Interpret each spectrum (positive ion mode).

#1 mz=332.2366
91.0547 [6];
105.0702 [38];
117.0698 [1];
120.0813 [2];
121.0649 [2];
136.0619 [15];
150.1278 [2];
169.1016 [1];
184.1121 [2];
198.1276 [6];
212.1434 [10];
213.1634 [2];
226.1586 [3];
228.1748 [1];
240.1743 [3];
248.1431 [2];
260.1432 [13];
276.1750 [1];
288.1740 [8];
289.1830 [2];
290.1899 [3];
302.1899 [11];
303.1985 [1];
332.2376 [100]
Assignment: Ion formula probably C24H30N+. Retention time: 4.3 min.
Peak formulas, by exact mass: 332.2376: precursor; 260.1432: C19H18N+ (loss of C5H12); 248.1431: C18H18N+ (loss of C6H12); 213.1634: C16H21+; 212.1434: C15H18N+; 198.1276: C14H16N+; 184.1121: C13H14N+; 150.1278: C10H16N+; 120.0813: C8H10N+; 105.0702: C8H9+; 91.0547: C7H7+

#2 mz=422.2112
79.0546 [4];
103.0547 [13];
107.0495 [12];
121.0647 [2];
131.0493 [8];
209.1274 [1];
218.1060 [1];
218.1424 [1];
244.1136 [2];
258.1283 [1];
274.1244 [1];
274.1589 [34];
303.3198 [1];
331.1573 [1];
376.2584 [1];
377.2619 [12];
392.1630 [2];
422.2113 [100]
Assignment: Low-mass fragments fit 121.0647 C8H9O+, 107.0495 C7H7O+, 103.0547 C8H7+, 79.0546 C6H7+. Retention time: 4.4 min.

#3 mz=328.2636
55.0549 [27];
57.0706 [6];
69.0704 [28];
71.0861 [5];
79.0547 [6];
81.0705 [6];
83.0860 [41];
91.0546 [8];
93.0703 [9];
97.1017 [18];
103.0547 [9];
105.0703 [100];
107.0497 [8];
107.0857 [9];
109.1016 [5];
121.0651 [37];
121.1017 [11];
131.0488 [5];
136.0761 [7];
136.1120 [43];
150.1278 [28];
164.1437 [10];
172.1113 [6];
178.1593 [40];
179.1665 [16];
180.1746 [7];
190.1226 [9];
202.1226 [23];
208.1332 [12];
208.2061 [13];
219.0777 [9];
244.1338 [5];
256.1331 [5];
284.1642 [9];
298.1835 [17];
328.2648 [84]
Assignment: Ion formula probably C22H34NO+. Retention time: 4.4 min.
Peak formulas, by exact mass: 328.2648: precursor; 208.2061: C14H26N+; 202.1226: C13H16NO+; 190.1226: C12H16NO+; 180.1746: C12H22N+; 178.1593: C12H20N+; 164.1437: C11H18N+; 150.1278: C10H16N+; 136.1120: C9H14N+; 136.0761: C8H10NO+; 131.0488: C9H7O+; 121.1017: C9H13+; 121.0651: C8H9O+; 109.1016: C8H13+; 107.0857: C8H11+; 107.0497: C7H7O+; 105.0703: C8H9+; 103.0547: C8H7+; 97.1017: C7H13+; 93.0703: C7H9+; 91.0546: C7H7+; 83.0860: C6H11+; 81.0705: C6H9+; 79.0547: C6H7+; 71.0861: C5H11+; 69.0704: C5H9+; 57.0706: C4H9+; 55.0549: C4H7+

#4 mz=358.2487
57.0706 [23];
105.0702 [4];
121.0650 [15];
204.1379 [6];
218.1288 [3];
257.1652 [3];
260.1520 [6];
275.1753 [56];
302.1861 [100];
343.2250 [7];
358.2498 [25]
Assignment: C21H32N3O2+; most likely C21H31N3O2 as [M+H]+. No structure assigned. Retention time: 4.4 min.

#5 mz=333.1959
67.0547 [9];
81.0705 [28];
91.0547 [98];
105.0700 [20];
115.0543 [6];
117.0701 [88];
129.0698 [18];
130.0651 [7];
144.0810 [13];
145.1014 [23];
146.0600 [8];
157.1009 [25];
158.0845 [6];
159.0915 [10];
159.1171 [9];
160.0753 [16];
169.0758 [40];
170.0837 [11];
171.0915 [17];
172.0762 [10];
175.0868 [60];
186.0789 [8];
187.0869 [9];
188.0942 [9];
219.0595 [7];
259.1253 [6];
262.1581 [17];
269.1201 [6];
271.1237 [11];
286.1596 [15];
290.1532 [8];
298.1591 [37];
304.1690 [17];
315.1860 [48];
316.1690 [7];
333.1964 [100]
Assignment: C22H25N2O+; most likely C22H24N2O as [M+H]+. No structure assigned. Retention time: 4.4 min.
Peak formulas, by exact mass: 333.1964: precursor; 315.1860: C22H23N2+ (loss of H2O); 298.1591: C22H20N+ (loss of H2O + NH3); 286.1596: C21H20N+ (loss of CH5NO); 271.1237: C19H15N2+ (loss of C3H10O); 187.0869: C11H11N2O+; 175.0868: C10H11N2O+; 172.0762: C11H10NO+; 171.0915: C11H11N2+; 170.0837: C11H10N2+•; 169.0758: C11H9N2+; 160.0753: C10H10NO+; 159.1171: C12H15+; 159.0915: C10H11N2+; 157.1009: C12H13+; 146.0600: C9H8NO+; 145.1014: C11H13+; 144.0810: C10H10N+; 130.0651: C9H8N+; 129.0698: C10H9+; 117.0701: C9H9+; 115.0543: C9H7+; 105.0700: C8H9+; 91.0547: C7H7+; 81.0705: C6H9+; 67.0547: C5H7+

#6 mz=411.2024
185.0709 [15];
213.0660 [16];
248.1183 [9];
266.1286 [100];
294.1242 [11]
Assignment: Likely CC(C)C(NC(=O)C(NC(=O)c1cc2c(cn1)[nH]c1ccccc12)C(C)C)C(=O)O or a close isomer (C22H26N4O4, [M+H]+). Likely class: Carboxylic acids and derivatives. Retention time: 4.4 min.
Peak formulas, by exact mass: 294.1242: C17H16N3O2+; 266.1286: C16H16N3O+; 248.1183: C16H14N3+; 213.0660: C12H9N2O2+; 185.0709: C11H9N2O+
Possible structures for C22H26N4O4 [M+H]+ (probability): 73% CC(C)C(NC(=O)C(NC(=O)c1cc2c(cn1)[nH]c1ccccc12)C(C)C)C(=O)O; 27% other

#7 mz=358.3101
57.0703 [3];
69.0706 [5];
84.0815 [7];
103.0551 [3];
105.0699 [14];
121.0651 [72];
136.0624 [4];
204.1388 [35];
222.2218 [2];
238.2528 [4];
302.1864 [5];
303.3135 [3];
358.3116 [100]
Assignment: [M+H-H2O]+ of C24H41NO2; a weak lead is N-[2-(4-hydroxyphenyl)ethyl]hexadecanamide, CCCCCCCCCCCCCCCC(=O)NCCc1ccc(O)cc1 or something close to it. Retention time: 4.5 min.
Peak formulas, by exact mass: 358.3116: precursor; 238.2528: C16H32N+; 204.1388: C13H18NO+; 121.0651: C8H9O+; 105.0699: C8H9+; 84.0815: C5H10N+; 69.0706: C5H9+

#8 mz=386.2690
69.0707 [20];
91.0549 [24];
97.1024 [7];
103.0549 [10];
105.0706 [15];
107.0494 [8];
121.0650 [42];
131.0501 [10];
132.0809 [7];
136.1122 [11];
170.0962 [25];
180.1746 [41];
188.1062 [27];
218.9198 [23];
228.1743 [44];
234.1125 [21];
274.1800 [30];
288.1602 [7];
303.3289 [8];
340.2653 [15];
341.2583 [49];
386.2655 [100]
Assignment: Mass differences fit CH2O2 to 340.2653. Low-mass fragments fit 136.1122 C9H14N+, 132.0809 C9H10N+, 121.0650 C8H9O+, 107.0494 C7H7O+, 105.0706 C8H9+, 103.0549 C8H7+, 91.0549 C7H7+. Retention time: 4.5 min.

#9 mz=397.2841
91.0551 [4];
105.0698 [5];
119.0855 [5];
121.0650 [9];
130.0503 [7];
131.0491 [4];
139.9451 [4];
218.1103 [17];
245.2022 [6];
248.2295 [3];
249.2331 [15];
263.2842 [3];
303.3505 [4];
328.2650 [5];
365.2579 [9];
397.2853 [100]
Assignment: Mass differences fit CH4O to 365.2579. Low-mass fragments fit 131.0491 C9H7O+, 130.0503 C5H8NO3+, 121.0650 C8H9O+, 119.0855 C9H11+, 105.0698 C8H9+. Retention time: 4.5 min.

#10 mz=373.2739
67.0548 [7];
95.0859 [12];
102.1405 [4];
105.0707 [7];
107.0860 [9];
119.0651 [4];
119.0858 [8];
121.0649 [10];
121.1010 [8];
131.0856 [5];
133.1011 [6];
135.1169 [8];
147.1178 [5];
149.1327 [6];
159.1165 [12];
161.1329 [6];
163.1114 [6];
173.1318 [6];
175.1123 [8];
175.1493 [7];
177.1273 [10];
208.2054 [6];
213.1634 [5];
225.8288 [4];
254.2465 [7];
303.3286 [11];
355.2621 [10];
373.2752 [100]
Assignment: Likely CC(CCC(=O)O)C1CCC2C3CC(=O)C4CC(O)CCC4(C)C3CCC12C or a close isomer (C24H38O4, [M+H-H2O]+). Likely class: Steroids and steroid derivatives. Retention time: 4.5 min.
Peak formulas, by exact mass: 373.2752: precursor; 213.1634: C16H21+; 177.1273: C12H17O+; 175.1493: C13H19+; 175.1123: C12H15O+; 163.1114: C11H15O+; 161.1329: C12H17+; 159.1165: C12H15+; 149.1327: C11H17+; 147.1178: C11H15+; 135.1169: C10H15+; 133.1011: C10H13+; 131.0856: C10H11+; 121.1010: C9H13+; 121.0649: C8H9O+; 119.0858: C9H11+; 107.0860: C8H11+; 105.0707: C8H9+; 95.0859: C7H11+; 67.0548: C5H7+
Possible structures for C24H38O4 [M+H-H2O]+ (probability): 50% CC(CCC(=O)O)C1CCC2C3CC(=O)C4CC(O)CCC4(C)C3CCC12C; 5% 3a,7k-chenodeoxy-cholic-acid, CC(CCC(=O)O)C1CCC2C3C(=O)CC4CC(O)CCC4(C)C3CCC12C; 45% other

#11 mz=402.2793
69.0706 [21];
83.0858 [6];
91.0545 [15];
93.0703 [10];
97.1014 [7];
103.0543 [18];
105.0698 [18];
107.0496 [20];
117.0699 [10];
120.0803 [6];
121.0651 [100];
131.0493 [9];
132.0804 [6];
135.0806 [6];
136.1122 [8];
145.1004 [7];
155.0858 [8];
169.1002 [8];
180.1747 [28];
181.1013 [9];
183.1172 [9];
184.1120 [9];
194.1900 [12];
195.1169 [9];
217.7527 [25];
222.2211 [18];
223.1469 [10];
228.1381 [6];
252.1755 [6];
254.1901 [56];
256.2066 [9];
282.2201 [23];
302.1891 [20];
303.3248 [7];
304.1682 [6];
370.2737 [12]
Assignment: Low-mass fragments fit 155.0858 C12H11+, 136.1122 C9H14N+, 135.0806 C9H11O+, 121.0651 C8H9O+, 117.0699 C9H9+, 107.0496 C7H7O+, 105.0698 C8H9+, 103.0543 C8H7+, 97.1014 C7H13+, 93.0703 C7H9+, 91.0545 C7H7+, 83.0858 C6H11+. Retention time: 4.6 min.

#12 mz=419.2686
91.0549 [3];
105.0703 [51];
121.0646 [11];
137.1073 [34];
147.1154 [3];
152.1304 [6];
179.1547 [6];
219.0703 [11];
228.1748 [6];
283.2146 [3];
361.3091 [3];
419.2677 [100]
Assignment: Low-mass fragments fit 137.1073 C8H13N2+, 105.0703 C8H9+. Formula candidates: C19H39N4O4S+ (score 0.14, explains 73%). Retention time: 4.6 min.

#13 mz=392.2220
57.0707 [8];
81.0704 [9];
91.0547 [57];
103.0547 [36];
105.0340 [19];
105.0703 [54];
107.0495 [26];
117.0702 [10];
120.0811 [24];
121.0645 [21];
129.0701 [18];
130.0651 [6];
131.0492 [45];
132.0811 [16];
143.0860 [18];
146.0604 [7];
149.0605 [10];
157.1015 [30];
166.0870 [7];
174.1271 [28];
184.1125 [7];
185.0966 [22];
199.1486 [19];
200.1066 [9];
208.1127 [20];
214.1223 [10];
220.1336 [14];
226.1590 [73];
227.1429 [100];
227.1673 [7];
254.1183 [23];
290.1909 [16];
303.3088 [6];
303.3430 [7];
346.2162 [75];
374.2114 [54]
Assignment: Ion formula probably C25H30NO3+. Retention time: 4.6 min.
Peak formulas, by exact mass: 374.2114: C25H28NO2+ (loss of H2O); 290.1909: C21H24N+; 254.1183: C16H16NO2+; 227.1429: C16H19O+; 226.1590: C16H20N+; 220.1336: C13H18NO2+; 214.1223: C14H16NO+; 208.1127: C15H14N+; 200.1066: C13H14NO+; 199.1486: C15H19+; 185.0966: C13H13O+; 184.1125: C13H14N+; 166.0870: C9H12NO2+; 157.1015: C12H13+; 149.0605: C9H9O2+; 146.0604: C9H8NO+; 143.0860: C11H11+; 132.0811: C9H10N+; 131.0492: C9H7O+; 130.0651: C9H8N+; 129.0701: C10H9+; 121.0645: C8H9O+; 120.0811: C8H10N+; 117.0702: C9H9+; 107.0495: C7H7O+; 105.0703: C8H9+; 105.0340: C7H5O+; 103.0547: C8H7+; 91.0547: C7H7+; 81.0704: C6H9+; 57.0707: C4H9+

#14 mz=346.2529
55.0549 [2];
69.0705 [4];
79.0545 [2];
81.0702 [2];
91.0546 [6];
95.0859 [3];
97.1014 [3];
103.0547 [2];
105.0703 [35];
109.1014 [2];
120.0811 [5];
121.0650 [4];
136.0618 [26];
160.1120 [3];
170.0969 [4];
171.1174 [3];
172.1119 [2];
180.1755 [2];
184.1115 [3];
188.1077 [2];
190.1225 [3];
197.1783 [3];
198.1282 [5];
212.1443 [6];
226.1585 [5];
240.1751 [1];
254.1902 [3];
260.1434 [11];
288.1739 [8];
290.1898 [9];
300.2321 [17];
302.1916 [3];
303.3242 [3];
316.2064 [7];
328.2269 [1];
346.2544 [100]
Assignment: Low-mass fragments fit 171.1174 C13H15+, 170.0969 C12H12N+, 160.1120 C11H14N+, 136.0618 C5H6N5+, 121.0650 C8H9O+, 120.0811 C8H10N+, 109.1014 C8H13+, 105.0703 C8H9+, 103.0547 C8H7+, 97.1014 C7H13+, 95.0859 C7H11+, 91.0546 C7H7+, 81.0702 C6H9+, 79.0545 C6H7+, 69.0705 C5H9+. Retention time: 4.6 min.

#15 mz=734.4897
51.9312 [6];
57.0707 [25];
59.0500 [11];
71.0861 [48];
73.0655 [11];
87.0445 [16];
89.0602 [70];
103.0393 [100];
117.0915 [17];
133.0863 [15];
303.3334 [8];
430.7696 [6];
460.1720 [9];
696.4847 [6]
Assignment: [M+NH4]+ of C34H68O15; best candidate, uncertain: CCCCCCCCOCCOCCOCCOCCOCCOCCOCCOCCOCCOCCOCCOCCOCC(=O)O. Likely class: Carboxylic acids and derivatives. Retention time: 4.6 min.
Peak formulas, by exact mass: 133.0863: C6H13O3+; 117.0915: C6H13O2+; 103.0393: C4H7O3+; 89.0602: C4H9O2+; 87.0445: C4H7O2+; 73.0655: C4H9O+; 71.0861: C5H11+; 59.0500: C3H7O+; 57.0707: C4H9+
Possible structures for C34H68O15 [M+NH4]+ (probability): 63% CCCCCCCCOCCOCCOCCOCCOCCOCCOCCOCCOCCOCCOCCOCCOCC(=O)O; 37% other

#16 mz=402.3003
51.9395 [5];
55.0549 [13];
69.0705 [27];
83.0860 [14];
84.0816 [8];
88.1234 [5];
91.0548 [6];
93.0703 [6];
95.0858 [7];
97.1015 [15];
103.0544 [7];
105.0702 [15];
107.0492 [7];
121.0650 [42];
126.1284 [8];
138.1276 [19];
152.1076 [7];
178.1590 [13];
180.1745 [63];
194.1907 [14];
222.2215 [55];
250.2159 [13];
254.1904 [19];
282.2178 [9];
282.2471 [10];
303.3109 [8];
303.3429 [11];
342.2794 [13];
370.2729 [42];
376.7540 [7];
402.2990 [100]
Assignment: C25H40NO3+; most likely C25H39NO3 as [M+H]+. No structure assigned. Retention time: 4.6 min.
Peak formulas, by exact mass: 402.2990: precursor; 342.2794: C23H36NO+ (loss of C2H4O2); 254.1904: C18H24N+; 222.2215: C15H28N+; 194.1907: C13H24N+; 180.1745: C12H22N+; 178.1590: C12H20N+; 152.1076: C9H14NO+; 138.1276: C9H16N+; 126.1284: C8H16N+; 121.0650: C8H9O+; 107.0492: C7H7O+; 105.0702: C8H9+; 103.0544: C8H7+; 97.1015: C7H13+; 95.0858: C7H11+; 93.0703: C7H9+; 91.0548: C7H7+; 84.0816: C5H10N+; 83.0860: C6H11+; 69.0705: C5H9+; 55.0549: C4H7+

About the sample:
Source: Staphylococcus
Instrument: Q Exactive HF
Study design: Butanol-extracted peptides from bacterial culture supernatants of Staphylococcus were analysed by non-targeted LC-MS/MS. The design includes heterologous expression of an antimicrobial peptide gene cluster and knockouts of individual cluster genes, plus cultures in different media.
Preparation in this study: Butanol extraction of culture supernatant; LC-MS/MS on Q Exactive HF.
This injection: medium: BHI
Project: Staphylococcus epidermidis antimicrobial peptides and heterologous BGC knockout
Keywords: Antimicrobial Peptides, Non-targeted Metabolomics
MassIVE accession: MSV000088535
